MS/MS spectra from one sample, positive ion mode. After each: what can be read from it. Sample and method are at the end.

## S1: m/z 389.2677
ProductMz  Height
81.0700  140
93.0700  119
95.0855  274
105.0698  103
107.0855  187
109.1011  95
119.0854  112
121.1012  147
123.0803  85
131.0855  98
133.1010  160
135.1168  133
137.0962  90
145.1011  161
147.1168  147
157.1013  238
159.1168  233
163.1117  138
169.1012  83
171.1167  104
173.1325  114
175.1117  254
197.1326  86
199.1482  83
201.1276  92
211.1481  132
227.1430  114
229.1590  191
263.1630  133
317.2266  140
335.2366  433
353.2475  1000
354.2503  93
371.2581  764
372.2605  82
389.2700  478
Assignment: Likely CC(CCC(=O)O)C1CCC2C3C(O)C(O)C4CC(O)CCC4(C)C3CC(O)C12C or a close isomer (C24H40O6, [M+H-2H2O]+). Class: Steroids and steroid derivatives. Eluted at 261 s.
Peaks: 389.2700 = C24H37O4+ precursor; 371.2581 = C24H35O3+; 353.2475 = C24H33O2+; 335.2366 = C24H31O+; 317.2266 = C24H29+; 263.1630 = C16H23O3+; 229.1590 = C16H21O+; 227.1430 = C16H19O+; 211.1481 = C16H19+; 201.1276 = C14H17O+; 199.1482 = C15H19+; 197.1326 = C15H17+; 175.1117 = C12H15O+; 173.1325 = C13H17+; 171.1167 = C13H15+; 169.1012 = C13H13+; 163.1117 = C11H15O+; 159.1168 = C12H15+; 157.1013 = C12H13+; 147.1168 = C11H15+; 145.1011 = C11H13+; 137.0962 = C9H13O+; 135.1168 = C10H15+; 133.1010 = C10H13+; 131.0855 = C10H11+; 123.0803 = C8H11O+; 121.1012 = C9H13+; 119.0854 = C9H11+; 109.1011 = C8H13+; 107.0855 = C8H11+; 105.0698 = C8H9+; 95.0855 = C7H11+; 93.0700 = C7H9+; 81.0700 = C6H9+
Possible structures (probability): 3beta,7alpha,12alpha-Trihydroxychol-5-en-24-oic Acid, CC(CCC(=O)O)C1CCC2C3C(O)C=C4CC(O)CCC4(C)C3CC(O)C12C as [M+H-H2O]+ 0.11; CC(CCC(=O)O)C1CCC2C3C(O)C(O)C4CC(O)CCC4(C)C3CC(O)C12C as [M+H-2H2O]+ 0.05; CC(CCC(=O)O)C1CCC2C3C(=O)C(O)C4CC(O)CCC4(C)C3CCC12C as [M+H-H2O]+ 0.04; something else 0.80

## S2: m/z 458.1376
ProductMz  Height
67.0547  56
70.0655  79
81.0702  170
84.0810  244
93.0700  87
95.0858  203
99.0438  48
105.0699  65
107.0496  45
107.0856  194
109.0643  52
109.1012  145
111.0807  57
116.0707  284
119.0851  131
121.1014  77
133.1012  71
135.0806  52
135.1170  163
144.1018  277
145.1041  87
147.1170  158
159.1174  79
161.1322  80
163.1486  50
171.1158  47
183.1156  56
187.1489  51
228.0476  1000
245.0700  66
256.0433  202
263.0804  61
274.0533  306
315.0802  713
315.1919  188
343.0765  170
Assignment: Fragments with one fitting formula: 163.1486 C12H19+, 161.1322 C12H17+, 159.1174 C12H15+, 147.1170 C11H15+, 135.1170 C10H15+, 135.0806 C9H11O+, 133.1012 C10H13+, 121.1014 C9H13+, 119.0851 C9H11+, 116.0707 C5H10NO2+, 111.0807 C7H11O+, 109.1012 C8H13+, 107.0856 C8H11+, 105.0699 C8H9+, 95.0858 C7H11+, 93.0700 C7H9+, 84.0810 C5H10N+, 81.0702 C6H9+, 70.0655 C4H8N+, 67.0547 C5H7+. Candidate ion formulas, none certain: C22H24N3O6S+, score 0.43. Eluted at 255 s.

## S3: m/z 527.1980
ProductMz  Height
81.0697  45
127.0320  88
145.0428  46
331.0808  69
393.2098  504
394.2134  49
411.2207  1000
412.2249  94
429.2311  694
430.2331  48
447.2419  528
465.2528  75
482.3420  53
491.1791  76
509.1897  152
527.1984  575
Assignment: Losses from the precursor: H2O to 509.1897, SO3 to 447.2419. Candidate ion formulas, none certain: C31H31N2O4S+, score 0.13; C23H35N4O6S2+, score 0.10. Eluted at 257 s.

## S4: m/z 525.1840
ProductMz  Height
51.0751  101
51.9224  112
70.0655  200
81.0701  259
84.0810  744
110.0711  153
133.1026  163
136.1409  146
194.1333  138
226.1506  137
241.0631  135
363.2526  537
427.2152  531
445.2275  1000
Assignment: Losses from the precursor: SO3 to 445.2275. Fragments with one fitting formula: 110.0711 C5H8N3+, 84.0810 C5H10N+, 81.0701 C6H9+, 70.0655 C4H8N+. Eluted at 253 s.

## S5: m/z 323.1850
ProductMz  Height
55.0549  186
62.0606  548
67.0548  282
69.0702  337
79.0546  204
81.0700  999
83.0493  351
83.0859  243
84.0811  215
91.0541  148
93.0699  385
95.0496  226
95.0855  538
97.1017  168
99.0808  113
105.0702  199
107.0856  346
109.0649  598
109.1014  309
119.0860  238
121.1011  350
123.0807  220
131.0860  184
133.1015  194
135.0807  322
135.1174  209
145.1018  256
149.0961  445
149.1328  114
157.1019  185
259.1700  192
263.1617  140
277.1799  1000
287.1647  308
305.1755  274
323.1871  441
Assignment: Losses from the precursor: H2O to 305.1755, 2 H2O to 287.1647, CH2O2 to 277.1799, CH2O2 + H2O to 259.1700. Fragments with one fitting formula: 157.1019 C12H13+, 149.1328 C11H17+, 149.0961 C10H13O+, 145.1018 C11H13+, 135.1174 C10H15+, 135.0807 C9H11O+, 133.1015 C10H13+, 131.0860 C10H11+, 123.0807 C8H11O+, 121.1011 C9H13+, 119.0860 C9H11+, 109.1014 C8H13+, 109.0649 C7H9O+, 107.0856 C8H11+, 105.0702 C8H9+, 99.0808 C6H11O+, 97.1017 C7H13+, 95.0855 C7H11+, 95.0496 C6H7O+, 93.0699 C7H9+, 91.0541 C7H7+, 84.0811 C5H10N+, 83.0859 C6H11+, 83.0493 C5H7O+, 81.0700 C6H9+, 79.0546 C6H7+, 69.0702 C5H9+, 67.0548 C5H7+, 62.0606 C2H8NO+, 55.0549 C4H7+. Eluted at 257 s.

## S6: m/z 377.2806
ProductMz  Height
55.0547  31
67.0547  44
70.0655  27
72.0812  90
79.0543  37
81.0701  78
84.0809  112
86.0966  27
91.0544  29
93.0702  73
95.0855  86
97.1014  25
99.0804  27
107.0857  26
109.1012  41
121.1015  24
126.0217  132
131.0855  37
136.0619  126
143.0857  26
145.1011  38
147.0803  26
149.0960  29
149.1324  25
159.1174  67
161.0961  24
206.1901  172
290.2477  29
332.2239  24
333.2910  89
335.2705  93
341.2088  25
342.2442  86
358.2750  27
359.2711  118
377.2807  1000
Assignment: Best ion formula, uncertain: C22H37N2O3+. Eluted at 259 s.
Peaks: 377.2807 = C22H37N2O3+ precursor; 359.2711 = C22H35N2O2+; 342.2442 = C22H32NO2+; 335.2705 = C20H35N2O2+; 333.2910 = C21H37N2O+; 290.2477 = C19H32NO+; 206.1901 = C14H24N+; 161.0961 = C11H13O+; 159.1174 = C12H15+; 149.1324 = C11H17+; 149.0960 = C10H13O+; 147.0803 = C10H11O+; 145.1011 = C11H13+; 143.0857 = C11H11+; 131.0855 = C10H11+; 121.1015 = C9H13+; 109.1012 = C8H13+; 107.0857 = C8H11+; 99.0804 = C6H11O+; 97.1014 = C7H13+; 95.0855 = C7H11+; 93.0702 = C7H9+; 91.0544 = C7H7+; 86.0966 = C5H12N+; 84.0809 = C5H10N+; 81.0701 = C6H9+; 79.0543 = C6H7+; 72.0812 = C4H10N+; 70.0655 = C4H8N+; 67.0547 = C5H7+; 55.0547 = C4H7+
Possible structures for C22H36N2O3 [M+H]+ (probability): CC(=NO)C1CCC2C3CCC4CC(=NO)CCC4(C)C3C(C)(O)CC12C 0.21; something else 0.79

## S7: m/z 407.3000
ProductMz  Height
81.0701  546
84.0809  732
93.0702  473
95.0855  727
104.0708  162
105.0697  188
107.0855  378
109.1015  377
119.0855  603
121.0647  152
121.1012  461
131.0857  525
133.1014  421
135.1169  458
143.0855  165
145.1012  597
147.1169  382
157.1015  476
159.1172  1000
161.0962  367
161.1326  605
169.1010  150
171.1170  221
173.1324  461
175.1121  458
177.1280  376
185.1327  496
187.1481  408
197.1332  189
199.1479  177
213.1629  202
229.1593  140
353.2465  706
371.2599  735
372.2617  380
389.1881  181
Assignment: Best ion formula, uncertain: C24H40NO4+. The selected precursor is its M+1 isotope peak. Eluted at 253 s.

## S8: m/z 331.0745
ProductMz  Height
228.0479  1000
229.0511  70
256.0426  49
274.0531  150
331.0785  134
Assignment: Best ion formula, uncertain: C16H15N2O4S+. Class: Carboxylic acids and derivatives. Eluted at 260 s.
Peaks: 331.0785 = C16H15N2O4S+ precursor; 274.0531 = C14H12NO3S+; 256.0426 = C14H10NO2S+; 228.0479 = C13H10NOS+
Possible structures for C16H14N2O4S [M+H]+ (probability): CC(C(=O)NCC(=O)O)c1ccc2oc(-c3cccs3)nc2c1 (in silico) 0.12; something else 0.88

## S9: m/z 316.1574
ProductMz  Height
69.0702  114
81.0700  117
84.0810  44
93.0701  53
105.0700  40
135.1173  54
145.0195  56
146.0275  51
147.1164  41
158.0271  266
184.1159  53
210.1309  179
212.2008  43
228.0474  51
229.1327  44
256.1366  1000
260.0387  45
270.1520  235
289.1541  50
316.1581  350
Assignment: Best ion formula, uncertain: C15H26NO4S+. This scan alone may not settle the call. Eluted at 255 s.
Peaks: 316.1581 = C15H26NO4S+ precursor; 270.1520 = C14H24NO2S+; 256.1366 = C13H22NO2S+; 212.2008 = C13H26NO+; 210.1309 = C12H20NS+; 184.1159 = C10H18NS+; 158.0271 = C6H8NO2S+; 147.1164 = C11H15+; 146.0275 = C5H8NO2S+; 135.1173 = C10H15+; 105.0700 = C8H9+; 93.0701 = C7H9+; 84.0810 = C5H10N+; 81.0700 = C6H9+; 69.0702 = C5H9+

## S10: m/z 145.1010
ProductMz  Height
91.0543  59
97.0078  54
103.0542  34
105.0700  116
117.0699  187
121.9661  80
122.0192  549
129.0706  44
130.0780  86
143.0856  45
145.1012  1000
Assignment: Ion formula C11H13+; adduct and structure open. Eluted at 257 s.

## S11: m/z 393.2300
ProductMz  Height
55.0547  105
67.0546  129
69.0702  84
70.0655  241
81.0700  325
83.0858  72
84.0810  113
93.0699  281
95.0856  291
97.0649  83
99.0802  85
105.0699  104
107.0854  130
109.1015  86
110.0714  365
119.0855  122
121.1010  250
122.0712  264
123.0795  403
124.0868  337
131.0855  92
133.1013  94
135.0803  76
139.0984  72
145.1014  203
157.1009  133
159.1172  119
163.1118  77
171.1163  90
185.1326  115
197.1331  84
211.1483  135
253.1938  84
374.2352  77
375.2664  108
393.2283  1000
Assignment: Fragments with one fitting formula: 171.1163 C13H15+, 163.1118 C11H15O+, 159.1172 C12H15+, 157.1009 C12H13+, 145.1014 C11H13+, 133.1013 C10H13+, 131.0855 C10H11+, 124.0868 C6H10N3+, 122.0712 C6H8N3+, 121.1010 C9H13+, 119.0855 C9H11+, 109.1015 C8H13+, 107.0854 C8H11+, 105.0699 C8H9+, 97.0649 C6H9O+, 95.0856 C7H11+, 93.0699 C7H9+, 84.0810 C5H10N+, 83.0858 C6H11+, 81.0700 C6H9+, 70.0655 C4H8N+, 69.0702 C5H9+, 67.0546 C5H7+, 55.0547 C4H7+. Candidate ion formulas, none certain: C23H29N4O2+, score 0.08. Eluted at 254 s.

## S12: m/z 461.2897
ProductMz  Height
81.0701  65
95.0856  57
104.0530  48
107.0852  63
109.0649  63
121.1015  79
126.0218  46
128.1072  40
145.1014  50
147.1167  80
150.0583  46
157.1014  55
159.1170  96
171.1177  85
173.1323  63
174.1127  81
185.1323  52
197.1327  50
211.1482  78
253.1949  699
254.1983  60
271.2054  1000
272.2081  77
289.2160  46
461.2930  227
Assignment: Fragments with one fitting formula: 174.1127 C8H16NO3+, 173.1323 C13H17+, 171.1177 C13H15+, 159.1170 C12H15+, 157.1014 C12H13+, 147.1167 C11H15+, 121.1015 C9H13+, 109.0649 C7H9O+, 107.0852 C8H11+, 95.0856 C7H11+, 81.0701 C6H9+. Eluted at 258 s.

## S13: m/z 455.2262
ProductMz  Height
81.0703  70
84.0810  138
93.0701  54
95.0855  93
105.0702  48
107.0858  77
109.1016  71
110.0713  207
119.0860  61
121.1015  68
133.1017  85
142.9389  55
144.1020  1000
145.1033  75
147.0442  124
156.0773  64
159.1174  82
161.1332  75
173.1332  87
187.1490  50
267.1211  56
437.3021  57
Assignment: Best ion formula, uncertain: C24H31N4O5+. This scan alone may not settle the call. Eluted at 254 s.
Peaks: 187.1490 = C14H19+; 173.1332 = C13H17+; 161.1332 = C12H17+; 159.1174 = C12H15+; 156.0773 = C6H10N3O2+; 147.0442 = C9H7O2+; 144.1020 = C7H14NO2+; 133.1017 = C10H13+; 121.1015 = C9H13+; 119.0860 = C9H11+; 110.0713 = C5H8N3+; 109.1016 = C8H13+; 107.0858 = C8H11+; 105.0702 = C8H9+; 95.0855 = C7H11+; 93.0701 = C7H9+; 84.0810 = C5H10N+; 81.0703 = C6H9+
Possible structures for C24H30N4O5 [M+H]+ (probability): CC(C)C(C(=O)Nc1ccccc1C(=O)O)N(C)C(=O)CNC(=O)c1ccccc1N(C)C 0.21; something else 0.79

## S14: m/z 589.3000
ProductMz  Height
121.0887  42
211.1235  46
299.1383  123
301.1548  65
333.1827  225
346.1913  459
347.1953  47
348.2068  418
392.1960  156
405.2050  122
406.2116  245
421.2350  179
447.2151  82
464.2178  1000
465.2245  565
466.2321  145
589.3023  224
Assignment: C33H41N4O6+; most likely C33H40N4O6 as [M+H]+. No structure assigned. Class: Tetrapyrroles and derivatives. Eluted at 261 s.
Peaks: 589.3023 = C33H41N4O6+ precursor; 466.2321 = C26H32N3O5+; 465.2245 = C26H31N3O5+•; 464.2178 = C26H30N3O5+; 421.2350 = C22H33N2O6+; 406.2116 = C24H28N3O3+; 405.2050 = C26H29O4+; 392.1960 = C23H26N3O3+; 348.2068 = C22H26N3O+; 346.1913 = C22H24N3O+; 333.1827 = C21H23N3O+•; 301.1548 = C17H21N2O3+; 299.1383 = C17H19N2O3+; 211.1235 = C14H15N2+
Possible structures for C33H40N4O6 [M+H]+ (probability): CC=C1C(=CC2=NC(=Cc3[nH]c(CC4NC(=O)C(CC)=C4C)c(C)c3CCC(=O)O)C(CCC(=O)O)=C2C)NC(=O)C1C (in silico) 0.10; something else 0.90

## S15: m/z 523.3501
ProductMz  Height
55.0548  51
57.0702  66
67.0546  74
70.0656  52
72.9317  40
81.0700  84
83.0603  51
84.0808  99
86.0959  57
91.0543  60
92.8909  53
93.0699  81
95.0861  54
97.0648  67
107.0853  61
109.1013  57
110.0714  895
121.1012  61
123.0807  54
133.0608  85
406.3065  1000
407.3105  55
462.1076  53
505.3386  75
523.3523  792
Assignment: C27H47N4O6+; most likely C27H46N4O6 as [M+H]+. No structure assigned. Eluted at 256 s.
Peaks: 523.3523 = C27H47N4O6+ precursor; 505.3386 = C27H45N4O5+; 406.3065 = C23H40N3O3+; 133.0608 = C4H9N2O3+; 123.0807 = C8H11O+; 121.1012 = C9H13+; 110.0714 = C5H8N3+; 109.1013 = C8H13+; 107.0853 = C8H11+; 97.0648 = C6H9O+; 95.0861 = C7H11+; 93.0699 = C7H9+; 91.0543 = C7H7+; 86.0959 = C5H12N+; 84.0808 = C5H10N+; 83.0603 = C4H7N2+; 81.0700 = C6H9+; 70.0656 = C4H8N+; 67.0546 = C5H7+; 57.0702 = C4H9+; 55.0548 = C4H7+

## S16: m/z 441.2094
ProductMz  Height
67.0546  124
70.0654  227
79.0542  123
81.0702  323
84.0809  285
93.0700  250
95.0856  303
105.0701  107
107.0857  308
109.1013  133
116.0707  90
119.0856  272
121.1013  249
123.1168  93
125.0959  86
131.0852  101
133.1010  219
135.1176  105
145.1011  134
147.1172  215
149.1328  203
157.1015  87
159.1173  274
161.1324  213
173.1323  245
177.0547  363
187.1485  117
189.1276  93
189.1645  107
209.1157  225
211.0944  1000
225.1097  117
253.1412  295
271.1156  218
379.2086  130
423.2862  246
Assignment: Fragments with one fitting formula: 173.1323 C13H17+, 161.1324 C12H17+, 159.1173 C12H15+, 157.1015 C12H13+, 149.1328 C11H17+, 147.1172 C11H15+, 145.1011 C11H13+, 135.1176 C10H15+, 133.1010 C10H13+, 131.0852 C10H11+, 123.1168 C9H15+, 121.1013 C9H13+, 119.0856 C9H11+, 116.0707 C5H10NO2+, 109.1013 C8H13+, 107.0857 C8H11+, 105.0701 C8H9+, 95.0856 C7H11+, 93.0700 C7H9+, 84.0809 C5H10N+, 81.0702 C6H9+, 79.0542 C6H7+, 70.0654 C4H8N+, 67.0546 C5H7+. Eluted at 255 s.

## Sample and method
Source: Mus musculus
Instrument: Q Exactive
Sample: time: post stress; latitude and longitude as deposited: 42.06 N, 87.67 W; extract: methanol-water (1:1); treatment: MV; strain: C57BL/6N; sleep: ad libitum; material: stool; method: C18 reverse phase, positive mode, Q Exactive
Dataset: ONR Primary - Stool
Tags: sleep, GNPS, ONR, Stool, Metabolomics
Accession: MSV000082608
